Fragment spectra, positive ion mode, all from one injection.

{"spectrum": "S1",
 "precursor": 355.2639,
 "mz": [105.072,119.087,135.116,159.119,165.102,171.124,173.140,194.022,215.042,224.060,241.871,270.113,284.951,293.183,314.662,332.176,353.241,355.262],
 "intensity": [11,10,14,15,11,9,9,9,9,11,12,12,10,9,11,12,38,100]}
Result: Ion formula probably C24H35O2+. Much of the strong signal is not assigned to this ion. Eluted at 3.8 min.

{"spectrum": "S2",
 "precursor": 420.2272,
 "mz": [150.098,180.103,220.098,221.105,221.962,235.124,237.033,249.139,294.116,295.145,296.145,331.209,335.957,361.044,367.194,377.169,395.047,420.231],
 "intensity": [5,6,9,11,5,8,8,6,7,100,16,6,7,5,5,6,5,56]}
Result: C25H30N3O3+; most likely C25H29N3O3 as [M+H]+. No structure assigned. This scan alone may not settle the call. Eluted at 3.5 min.
Peak formulas, by exact mass: 180.103 = C10H14NO2+; 220.098 = C12H14NO3+; 235.124 = C16H15N2+; 249.139 = C17H17N2+; 295.145 = C18H19N2O2+; 296.145 = C22H18N+; 420.231 = precursor

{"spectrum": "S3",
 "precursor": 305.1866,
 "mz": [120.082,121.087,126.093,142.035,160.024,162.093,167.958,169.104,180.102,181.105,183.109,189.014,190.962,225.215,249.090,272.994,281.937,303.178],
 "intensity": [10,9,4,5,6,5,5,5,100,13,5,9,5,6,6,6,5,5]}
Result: C17H25N2O3+; most likely C17H24N2O3 as [M+H]+. No structure assigned. Eluted at 3.6 min.
Peak formulas, by exact mass: 120.082 = C8H10N+; 180.102 = C10H14NO2+

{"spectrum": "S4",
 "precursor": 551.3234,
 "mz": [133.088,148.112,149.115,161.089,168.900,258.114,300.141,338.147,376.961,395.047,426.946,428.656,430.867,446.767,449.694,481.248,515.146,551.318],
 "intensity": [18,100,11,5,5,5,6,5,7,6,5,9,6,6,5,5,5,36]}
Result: Ion formula probably C31H43N4O5+. Class: Carboxylic acids and derivatives. Eluted at 3.6 min.
Peak formulas, by exact mass: 148.112 = C10H14N+; 258.114 = C15H16NO3+; 481.248 = C26H33N4O5+ loss of C5H10; 551.318 = precursor

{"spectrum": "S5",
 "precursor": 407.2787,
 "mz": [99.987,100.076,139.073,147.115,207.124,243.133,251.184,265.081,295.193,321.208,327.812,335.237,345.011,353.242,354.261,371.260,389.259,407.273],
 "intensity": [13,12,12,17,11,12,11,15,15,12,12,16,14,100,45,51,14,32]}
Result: C24H39O5+; most likely C24H38O5 as [M+H]+. No structure assigned. Eluted at 3.8 min.

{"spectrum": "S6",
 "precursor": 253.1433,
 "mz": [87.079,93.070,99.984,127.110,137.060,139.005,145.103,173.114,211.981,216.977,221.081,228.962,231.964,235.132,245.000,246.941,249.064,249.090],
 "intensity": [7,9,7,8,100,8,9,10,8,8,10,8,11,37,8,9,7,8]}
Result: C14H21O4+; most likely C14H20O4 as [M+H]+. No structure assigned. Eluted at 3.7 min.
Chance of each structure for C14H20O4 [M+H]+: ethyl 2-[(3-hydroxy-4-methoxyphenyl)methyl]butanoate, CCOC(=O)C(CC)Cc1ccc(OC)c(O)c1 (8%); COc1cc(CCCCCCC(=O)O)ccc1O (in silico) (6%); none of these (86%)
Peak formulas, by exact mass: 93.070 = C7H9+; 137.060 = C8H9O2+; 235.132 = C14H19O3+ loss of H2O

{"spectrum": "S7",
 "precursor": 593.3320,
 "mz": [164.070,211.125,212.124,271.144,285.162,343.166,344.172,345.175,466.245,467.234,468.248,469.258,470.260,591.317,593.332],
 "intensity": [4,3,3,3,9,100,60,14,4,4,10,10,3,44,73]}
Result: C33H45N4O6+; most likely C33H44N4O6 as [M+H]+. No structure assigned. Class: Tetrapyrroles and derivatives. Eluted at 3.6 min.
Chance of each structure for C33H44N4O6 [M+H]+: CCC1=C(C)C(=O)NC1CC1=NC(=Cc2[nH]c(CC3NC(=O)C(CC)C3C)c(C)c2CCC(=O)O)C(CCC(=O)O)=C1C (in silico) (12%); CCC=C(C)C(Cc1[nH]c(C=C2N=C(CC3NC(=O)C(C)=C3CC)C(C)=C2CCC(=O)O)c(CCC(=O)O)c1C)NC=O (4%); none of these (84%)
Peak formulas, by exact mass: 343.166 = C19H23N2O4+; 468.248 = C26H34N3O5+; 469.258 = C28H37O6+; 593.332 = precursor

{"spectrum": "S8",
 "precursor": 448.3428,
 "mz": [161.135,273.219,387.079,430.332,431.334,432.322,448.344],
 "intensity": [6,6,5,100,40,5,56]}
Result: Ion formula C27H46NO4+; adduct and structure open. Class: Steroids and steroid derivatives. This scan alone may not settle the call. Eluted at 3.5 min.
Peak formulas, by exact mass: 430.332 = C27H44NO3+ loss of H2O; 448.344 = precursor

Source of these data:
Species: Homo sapiens
Mass spectrometer: impact
Sample: extract: ethanol-water (9:1); material: feces; method: C18 reverse phase, ESI positive, Maxis Impact HD; time: day 24; clinical group: healthy
Data set: Malawi Legume Study
Tags: Stool, metabolomics
Repository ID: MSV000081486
